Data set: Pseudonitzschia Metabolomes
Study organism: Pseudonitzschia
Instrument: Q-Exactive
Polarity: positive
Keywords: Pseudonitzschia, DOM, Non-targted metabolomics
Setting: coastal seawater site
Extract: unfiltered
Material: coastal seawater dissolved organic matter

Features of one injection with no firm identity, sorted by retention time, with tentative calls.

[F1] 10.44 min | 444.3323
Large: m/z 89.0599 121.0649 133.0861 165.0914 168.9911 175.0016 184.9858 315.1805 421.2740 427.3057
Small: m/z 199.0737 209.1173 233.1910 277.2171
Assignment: Small ions: 133.0861 C6H13O3+, 89.0599 C4H9O2+. Often a marker: 133.0861 (polyethylene glycol unit), 89.0599 (polyethylene glycol unit); isomers are possible.

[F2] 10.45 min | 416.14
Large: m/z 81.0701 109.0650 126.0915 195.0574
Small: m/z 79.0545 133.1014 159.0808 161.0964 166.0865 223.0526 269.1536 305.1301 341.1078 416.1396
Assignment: Small ions: 133.1014 C10H13+, 126.0915 C7H12NO+, 109.0650 C7H9O+, 81.0701 C6H9+, 79.0545 C6H7+.

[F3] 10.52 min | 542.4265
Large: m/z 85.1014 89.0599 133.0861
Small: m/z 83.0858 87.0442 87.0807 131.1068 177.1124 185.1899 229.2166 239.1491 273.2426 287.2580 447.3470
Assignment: Small ions: 131.1068 C7H15O2+, 89.0599 C4H9O2+, 87.0442 C4H7O2+, 85.1014 C6H13+. Often a marker: 89.0599 (polyethylene glycol unit); isomers are possible.

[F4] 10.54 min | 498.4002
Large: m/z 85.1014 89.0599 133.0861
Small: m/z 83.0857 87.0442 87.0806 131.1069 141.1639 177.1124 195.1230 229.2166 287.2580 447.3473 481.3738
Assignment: Small ions: 131.1069 C7H15O2+, 89.0599 C4H9O2+, 87.0806 C5H11O+, 87.0442 C4H7O2+, 85.1014 C6H13+. Often a marker: 89.0599 (polyethylene glycol unit); isomers are possible.

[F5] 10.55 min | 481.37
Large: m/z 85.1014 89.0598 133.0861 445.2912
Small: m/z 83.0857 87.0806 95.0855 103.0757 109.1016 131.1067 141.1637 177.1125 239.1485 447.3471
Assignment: Small ions: 141.1637 C10H21+, 95.0855 C7H11+, 89.0598 C4H9O2+, 87.0806 C5H11O+, 85.1014 C6H13+, 83.0857 C6H11+. Often a marker: 89.0598 (polyethylene glycol unit); isomers are possible.

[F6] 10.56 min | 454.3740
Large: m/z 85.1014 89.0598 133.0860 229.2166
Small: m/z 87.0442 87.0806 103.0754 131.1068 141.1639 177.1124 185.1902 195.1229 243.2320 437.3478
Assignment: Small ions: 141.1639 C10H21+, 89.0598 C4H9O2+, 87.0806 C5H11O+, 87.0442 C4H7O2+, 85.1014 C6H13+. Often a marker: 89.0598 (polyethylene glycol unit); isomers are possible.

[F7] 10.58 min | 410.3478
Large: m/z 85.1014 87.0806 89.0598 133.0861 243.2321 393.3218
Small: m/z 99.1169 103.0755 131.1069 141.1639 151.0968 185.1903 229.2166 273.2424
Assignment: Small ions: 141.1639 C10H21+, 131.1069 C7H15O2+, 99.1169 C7H15+, 89.0598 C4H9O2+, 87.0806 C5H11O+, 85.1014 C6H13+. Often a marker: 89.0598 (polyethylene glycol unit); isomers are possible.

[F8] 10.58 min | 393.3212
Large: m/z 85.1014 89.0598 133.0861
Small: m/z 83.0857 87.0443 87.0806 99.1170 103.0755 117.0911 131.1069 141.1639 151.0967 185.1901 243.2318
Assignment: Small ions: 141.1639 C10H21+, 133.0861 C6H13O3+, 99.1170 C7H15+, 89.0598 C4H9O2+, 87.0806 C5H11O+, 87.0443 C4H7O2+, 85.1014 C6H13+, 83.0857 C6H11+. Often a marker: 133.0861 (polyethylene glycol unit), 89.0598 (polyethylene glycol unit); isomers are possible.

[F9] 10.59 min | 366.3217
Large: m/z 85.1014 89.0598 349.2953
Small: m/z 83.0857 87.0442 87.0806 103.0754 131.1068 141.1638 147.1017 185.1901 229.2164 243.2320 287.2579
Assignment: Small ions: 141.1638 C10H21+, 89.0598 C4H9O2+, 87.0806 C5H11O+, 87.0442 C4H7O2+, 85.1014 C6H13+, 83.0857 C6H11+. Often a marker: 89.0598 (polyethylene glycol unit); isomers are possible.

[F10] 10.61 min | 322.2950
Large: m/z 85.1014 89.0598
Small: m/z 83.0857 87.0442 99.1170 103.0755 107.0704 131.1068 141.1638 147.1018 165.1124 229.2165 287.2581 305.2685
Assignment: Small ions: 89.0598 C4H9O2+, 87.0442 C4H7O2+, 85.1014 C6H13+, 83.0857 C6H11+. Often a marker: 89.0598 (polyethylene glycol unit); isomers are possible.

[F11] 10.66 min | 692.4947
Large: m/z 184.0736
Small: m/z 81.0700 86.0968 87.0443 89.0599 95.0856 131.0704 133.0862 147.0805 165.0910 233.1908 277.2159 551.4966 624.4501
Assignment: Small ions: 89.0599 C4H9O2+, 87.0443 C4H7O2+, 86.0968 C5H12N+, 81.0700 C6H9+.

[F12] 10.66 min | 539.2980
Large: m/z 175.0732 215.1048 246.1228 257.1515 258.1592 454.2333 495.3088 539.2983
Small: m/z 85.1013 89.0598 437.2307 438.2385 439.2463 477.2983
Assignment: Small ions: 89.0598 C4H9O2+, 85.1013 C6H13+.

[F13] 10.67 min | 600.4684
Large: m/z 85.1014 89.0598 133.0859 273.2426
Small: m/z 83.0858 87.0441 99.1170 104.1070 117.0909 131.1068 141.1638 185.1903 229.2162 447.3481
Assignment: Small ions: 141.1638 C10H21+, 104.1070 C5H14NO+, 99.1170 C7H15+, 89.0598 C4H9O2+, 87.0441 C4H7O2+, 85.1014 C6H13+, 83.0858 C6H11+. Often a marker: 89.0598 (polyethylene glycol unit); isomers are possible.

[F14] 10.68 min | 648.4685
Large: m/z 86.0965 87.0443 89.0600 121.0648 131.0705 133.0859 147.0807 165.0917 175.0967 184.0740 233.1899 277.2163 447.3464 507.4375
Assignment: Small ions: 131.0705 C6H11O3+, 89.0600 C4H9O2+, 87.0443 C4H7O2+, 86.0965 C5H12N+. Often a marker: 89.0600 (polyethylene glycol unit); isomers are possible.

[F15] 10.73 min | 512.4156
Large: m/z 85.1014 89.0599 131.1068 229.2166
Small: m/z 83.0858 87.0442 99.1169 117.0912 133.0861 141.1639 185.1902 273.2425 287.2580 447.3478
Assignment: Small ions: 141.1639 C10H21+, 133.0861 C6H13O3+, 131.1068 C7H15O2+, 117.0912 C6H13O2+, 99.1169 C7H15+, 89.0599 C4H9O2+, 87.0442 C4H7O2+, 85.1014 C6H13+, 83.0858 C6H11+. Often a marker: 89.0599 (polyethylene glycol unit); isomers are possible.

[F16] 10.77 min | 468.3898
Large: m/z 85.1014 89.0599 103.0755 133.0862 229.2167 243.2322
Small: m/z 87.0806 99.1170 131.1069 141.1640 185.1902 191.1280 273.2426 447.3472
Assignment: Small ions: 141.1640 C10H21+, 133.0862 C6H13O3+, 131.1069 C7H15O2+, 103.0755 C5H11O2+, 99.1170 C7H15+, 89.0599 C4H9O2+, 87.0806 C5H11O+, 85.1014 C6H13+. Often a marker: 133.0862 (polyethylene glycol unit), 89.0599 (polyethylene glycol unit); isomers are possible.

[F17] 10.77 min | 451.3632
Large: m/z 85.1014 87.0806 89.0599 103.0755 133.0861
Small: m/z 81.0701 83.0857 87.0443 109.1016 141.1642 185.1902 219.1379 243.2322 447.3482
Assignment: Small ions: 141.1642 C10H21+, 133.0861 C6H13O3+, 109.1016 C8H13+, 103.0755 C5H11O2+, 89.0599 C4H9O2+, 87.0806 C5H11O+, 87.0443 C4H7O2+, 85.1014 C6H13+, 83.0857 C6H11+, 81.0701 C6H9+. Often a marker: 133.0861 (polyethylene glycol unit), 89.0599 (polyethylene glycol unit); isomers are possible.

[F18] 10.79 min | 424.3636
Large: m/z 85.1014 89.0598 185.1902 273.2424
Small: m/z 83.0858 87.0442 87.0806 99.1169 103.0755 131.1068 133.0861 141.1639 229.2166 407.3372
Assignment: Small ions: 141.1639 C10H21+, 99.1169 C7H15+, 89.0598 C4H9O2+, 87.0806 C5H11O+, 87.0442 C4H7O2+, 85.1014 C6H13+, 83.0858 C6H11+. Often a marker: 89.0598 (polyethylene glycol unit); isomers are possible.

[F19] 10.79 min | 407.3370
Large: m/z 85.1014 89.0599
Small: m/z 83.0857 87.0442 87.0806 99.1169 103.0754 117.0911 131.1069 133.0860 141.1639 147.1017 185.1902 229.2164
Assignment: Small ions: 141.1639 C10H21+, 131.1069 C7H15O2+, 99.1169 C7H15+, 89.0599 C4H9O2+, 87.0806 C5H11O+, 87.0442 C4H7O2+, 85.1014 C6H13+, 83.0857 C6H11+. Often a marker: 89.0599 (polyethylene glycol unit); isomers are possible. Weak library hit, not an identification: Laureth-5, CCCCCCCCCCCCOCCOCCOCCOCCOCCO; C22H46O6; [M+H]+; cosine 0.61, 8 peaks.

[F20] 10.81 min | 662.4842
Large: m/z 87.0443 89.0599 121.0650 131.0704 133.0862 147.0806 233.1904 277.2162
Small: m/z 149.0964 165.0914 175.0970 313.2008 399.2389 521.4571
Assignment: Small ions: 149.0964 C10H13O+, 133.0862 C6H13O3+, 121.0650 C8H9O+, 89.0599 C4H9O2+, 87.0443 C4H7O2+. Often a marker: 133.0862 (polyethylene glycol unit), 89.0599 (polyethylene glycol unit); isomers are possible.

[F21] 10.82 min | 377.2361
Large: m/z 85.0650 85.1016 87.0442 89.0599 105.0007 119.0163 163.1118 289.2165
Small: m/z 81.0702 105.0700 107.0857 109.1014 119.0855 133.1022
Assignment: Small ions: 133.1022 C10H13+, 119.0855 C9H11+, 109.1014 C8H13+, 107.0857 C8H11+, 105.0700 C8H9+, 89.0599 C4H9O2+, 87.0442 C4H7O2+, 85.1016 C6H13+, 85.0650 C5H9O+, 81.0702 C6H9+. Often a marker: 89.0599 (polyethylene glycol unit); isomers are possible.

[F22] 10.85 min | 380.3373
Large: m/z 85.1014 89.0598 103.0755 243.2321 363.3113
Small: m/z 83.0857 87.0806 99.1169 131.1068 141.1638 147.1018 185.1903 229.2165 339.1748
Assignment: Small ions: 147.1018 C7H15O3+, 141.1638 C10H21+, 99.1169 C7H15+, 89.0598 C4H9O2+, 87.0806 C5H11O+, 85.1014 C6H13+, 83.0857 C6H11+. Often a marker: 89.0598 (polyethylene glycol unit); isomers are possible.

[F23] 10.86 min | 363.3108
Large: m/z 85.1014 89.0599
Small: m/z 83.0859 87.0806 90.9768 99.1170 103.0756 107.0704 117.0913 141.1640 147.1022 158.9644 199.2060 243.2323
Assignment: Small ions: 117.0913 C6H13O2+, 103.0756 C5H11O2+, 99.1170 C7H15+, 89.0599 C4H9O2+, 87.0806 C5H11O+, 85.1014 C6H13+. Often a marker: 89.0599 (polyethylene glycol unit); isomers are possible.

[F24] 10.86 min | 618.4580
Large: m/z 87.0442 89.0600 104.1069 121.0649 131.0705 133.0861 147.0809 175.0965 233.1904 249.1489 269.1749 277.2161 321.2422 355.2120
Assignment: Small ions: 133.0861 C6H13O3+, 131.0705 C6H11O3+, 104.1069 C5H14NO+, 89.0600 C4H9O2+, 87.0442 C4H7O2+. Often a marker: 133.0861 (polyethylene glycol unit), 104.1069 (choline), 89.0600 (polyethylene glycol unit); isomers are possible.

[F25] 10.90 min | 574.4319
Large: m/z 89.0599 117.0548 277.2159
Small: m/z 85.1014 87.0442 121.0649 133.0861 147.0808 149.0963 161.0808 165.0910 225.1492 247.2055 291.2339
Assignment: Small ions: 149.0963 C10H13O+, 117.0548 C5H9O3+, 89.0599 C4H9O2+, 87.0442 C4H7O2+, 85.1014 C6H13+. Often a marker: 89.0599 (polyethylene glycol unit); isomers are possible.

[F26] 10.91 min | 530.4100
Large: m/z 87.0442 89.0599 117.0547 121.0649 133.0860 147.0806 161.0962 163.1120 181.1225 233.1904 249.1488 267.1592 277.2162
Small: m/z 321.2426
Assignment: Small ions: 163.1120 C11H15O+, 117.0547 C5H9O3+, 89.0599 C4H9O2+, 87.0442 C4H7O2+. Often a marker: 89.0599 (polyethylene glycol unit); isomers are possible.

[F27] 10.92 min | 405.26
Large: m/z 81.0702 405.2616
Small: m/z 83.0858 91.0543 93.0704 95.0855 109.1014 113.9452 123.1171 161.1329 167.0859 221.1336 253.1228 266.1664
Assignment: Small ions: 161.1329 C12H17+, 123.1171 C9H15+, 109.1014 C8H13+, 95.0855 C7H11+, 93.0704 C7H9+, 91.0543 C7H7+, 83.0858 C6H11+, 81.0702 C6H9+. Often a marker: 91.0543 (benzyl or tropylium); isomers are possible.

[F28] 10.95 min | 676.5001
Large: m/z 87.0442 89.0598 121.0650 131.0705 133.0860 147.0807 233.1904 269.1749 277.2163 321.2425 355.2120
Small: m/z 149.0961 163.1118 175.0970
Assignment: Small ions: 131.0705 C6H11O3+, 121.0650 C8H9O+, 89.0598 C4H9O2+, 87.0442 C4H7O2+. Often a marker: 89.0598 (polyethylene glycol unit); isomers are possible.

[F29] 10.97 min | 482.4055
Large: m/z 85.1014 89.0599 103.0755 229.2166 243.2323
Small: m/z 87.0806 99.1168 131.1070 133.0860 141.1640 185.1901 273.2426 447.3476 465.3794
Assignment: Small ions: 141.1640 C10H21+, 131.1070 C7H15O2+, 103.0755 C5H11O2+, 99.1168 C7H15+, 89.0599 C4H9O2+, 87.0806 C5H11O+, 85.1014 C6H13+. Often a marker: 89.0599 (polyethylene glycol unit); isomers are possible.
